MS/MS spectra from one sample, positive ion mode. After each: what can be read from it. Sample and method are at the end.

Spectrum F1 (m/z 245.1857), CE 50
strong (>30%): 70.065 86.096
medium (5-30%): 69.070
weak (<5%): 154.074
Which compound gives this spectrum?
Tentatively H-Leu-Ile-OH, CCC(C)C(NC(=O)C(N)CC(C)C)C(=O)O or a related isomer (C12H24N2O3, [M+H]+). Likely class: Carboxylic acids and derivatives. Estimated probability 0.57. It comes off at 16.3 min.
Peak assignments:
  69.070 C5H9+ (C7H16N2O3 lost)
  70.065 C4H8N+ (C8H17NO3 lost)
  86.096 C5H12N+ (C7H13NO3 lost)

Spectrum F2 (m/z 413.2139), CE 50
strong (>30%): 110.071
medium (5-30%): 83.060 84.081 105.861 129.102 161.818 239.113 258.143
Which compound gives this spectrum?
Tentatively NCCCCC(NC(=O)C(N)Cc1cnc[nH]1)C(=O)NC(CCC(=O)O)C(=O)O or a related isomer (C17H28N6O6, [M+H]+). Likely class: Polypeptides. Estimated probability 0.58. It comes off at 16.3 min.
Peak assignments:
  83.060 C4H7N2+
  84.081 C5H10N+
  110.071 C5H8N3+
  129.102 C6H13N2O+
Possible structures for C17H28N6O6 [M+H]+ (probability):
  NCCCCC(NC(=O)C(N)Cc1cnc[nH]1)C(=O)NC(CCC(=O)O)C(=O)O: 0.58
  none of these: 0.42

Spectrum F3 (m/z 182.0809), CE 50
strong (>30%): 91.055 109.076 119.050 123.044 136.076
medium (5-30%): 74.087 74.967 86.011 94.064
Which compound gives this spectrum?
Likely Tyrosine, NC(Cc1ccc(O)cc1)C(=O)O (C9H11NO3, [M+H]+). Likely class: Carboxylic acids and derivatives. Estimated probability 0.89. It comes off at 16.3 min.
Peak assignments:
  91.055 C7H7+ benzyl/tropylium
  94.064 C6H8N+ (C3H4O3 lost)
  119.050 C8H7O+ (CH5NO2 lost)
  123.044 C7H7O2+ (C2H5NO lost)
  136.076 C8H10NO+ tyrosine immonium
Possible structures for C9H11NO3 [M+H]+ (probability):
  Tyrosine, NC(Cc1ccc(O)cc1)C(=O)O: 0.89
  none of these: 0.11

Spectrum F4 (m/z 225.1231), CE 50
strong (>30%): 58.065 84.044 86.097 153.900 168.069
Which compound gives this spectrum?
Ion C11H17N2O3+, likely [M+H]+ of C11H16N2O3; structure open. Estimated probability 0.71. It comes off at 16.3 min.
Peak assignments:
  58.065 C3H8N+ (C8H9NO3 lost)
  84.044 C4H6NO+ (C7H11NO2 lost)
  86.097 C5H12N+ (C6H5NO3 lost)

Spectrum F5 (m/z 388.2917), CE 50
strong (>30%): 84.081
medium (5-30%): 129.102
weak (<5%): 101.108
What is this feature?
Ion C18H38N5O4+, likely [M+H]+ of C18H37N5O4; structure open. Estimated probability 0.97. It comes off at 16.3 min.
Peak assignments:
  84.081 C5H10N+
  101.108 C5H13N2+
  129.102 C6H13N2O+
Possible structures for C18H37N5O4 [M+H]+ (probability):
  lysylleucyllysine, CC(C)CC(NC(=O)C(N)CCCCN)C(=O)NC(CCCCN)C(=O)O: 0.13
  leucyllysyllysine, CC(C)CC(N)C(=O)NC(CCCCN)C(=O)NC(CCCCN)C(=O)O: 0.04
  lysylisoleucyllysine, CCC(C)C(NC(=O)C(N)CCCCN)C(=O)NC(CCCCN)C(=O)O: 0.04
  none of these: 0.79

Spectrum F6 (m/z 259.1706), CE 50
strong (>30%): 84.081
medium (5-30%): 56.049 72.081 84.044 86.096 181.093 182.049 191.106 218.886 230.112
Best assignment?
By mass alone: 56.049 C3H6N+. It comes off at 16.3 min.

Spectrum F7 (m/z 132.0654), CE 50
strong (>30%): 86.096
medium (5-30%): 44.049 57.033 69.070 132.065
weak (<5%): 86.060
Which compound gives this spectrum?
Composition C5H10NO3+; not identified further. Some main peaks are unassigned, so the spectrum may be mixed. The spectrum may be mixed. It comes off at 16.3 min.

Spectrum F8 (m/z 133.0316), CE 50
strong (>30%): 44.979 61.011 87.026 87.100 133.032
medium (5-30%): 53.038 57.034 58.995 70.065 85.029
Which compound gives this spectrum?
Ion C5H9O2S+, likely [M+H]+ of C5H8O2S; structure open. Estimated probability 0.72. It comes off at 16.3 min.
Peak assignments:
  44.979 CHS+ (C4H8O2 lost)
  53.038 C4H5+ (CH4O2S lost)
  57.034 C3H5O+ (C2H4OS lost)
  58.995 C2H3S+ (C3H6O2 lost)
  61.011 C2H5S+ (C3H4O2 lost)
  85.029 C4H5O2+ (CH4S lost)
  87.026 C4H7S+ (CH2O2 lost)
  133.032 precursor
Possible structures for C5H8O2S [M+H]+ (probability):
  3-methylsulfanyloxolan-2-one, CSC1CCOC1=O: 0.19
  none of these: 0.81

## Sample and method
Organism: Escherichia coli
Acquired on: Thermo Orbitrap Exploris 240
Sample metadata: material: culture supernatant; strain: clinical isolate; dose: 4x MIC; time: 2 h
Study: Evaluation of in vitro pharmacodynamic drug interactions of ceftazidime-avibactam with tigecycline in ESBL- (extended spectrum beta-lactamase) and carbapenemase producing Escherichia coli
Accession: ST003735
